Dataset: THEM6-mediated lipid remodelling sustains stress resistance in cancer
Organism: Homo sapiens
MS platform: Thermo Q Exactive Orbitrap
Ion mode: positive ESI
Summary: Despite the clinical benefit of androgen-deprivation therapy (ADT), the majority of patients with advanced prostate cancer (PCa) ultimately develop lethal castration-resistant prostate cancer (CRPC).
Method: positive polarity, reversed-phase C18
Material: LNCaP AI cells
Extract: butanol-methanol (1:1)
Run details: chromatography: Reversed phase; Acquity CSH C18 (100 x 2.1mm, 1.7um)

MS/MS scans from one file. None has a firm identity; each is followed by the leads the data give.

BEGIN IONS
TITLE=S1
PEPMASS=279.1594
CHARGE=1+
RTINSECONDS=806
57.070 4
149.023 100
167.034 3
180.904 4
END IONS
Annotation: Tentatively MEHP, CCCCC(CC)COC(=O)c1ccccc1C(=O)O (C16H22O4, [M+H]+). Class: Benzene and substituted derivatives. Confidence 0.66.
Peak assignments: 149.023 = C8H5O3+
Candidates for C16H22O4 [M+H]+, with the chance of each: MEHP, CCCCC(CC)COC(=O)c1ccccc1C(=O)O (0.66) | Octyl hydrogen phthalate, CCCCCCCCOC(=O)c1ccccc1C(=O)O (0.04) | not listed (0.30)

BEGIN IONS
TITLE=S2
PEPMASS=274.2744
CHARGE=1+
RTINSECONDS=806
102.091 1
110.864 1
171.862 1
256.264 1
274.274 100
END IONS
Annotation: The ion is C16H36NO2+. Confidence 1.00.
Peak assignments: 102.091 = C5H12NO+ | 256.264 = C16H34NO+ (loss of H2O) | 274.274 = C16H36NO2+ (precursor)
Candidates, with the chance of each: Palmitic acid, CCCCCCCCCCCCCCCC(=O)O as [M+NH4]+ (0.30) | Lauryldiethanolamine, CCCCCCCCCCCCN(CCO)CCO as [M+H]+ (0.05) | not listed (0.65)

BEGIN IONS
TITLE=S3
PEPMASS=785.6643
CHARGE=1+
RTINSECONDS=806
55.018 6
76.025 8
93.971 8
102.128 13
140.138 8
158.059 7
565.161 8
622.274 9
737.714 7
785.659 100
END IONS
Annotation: The ion is C48H90NaO6+. This ion alone may not settle the call.
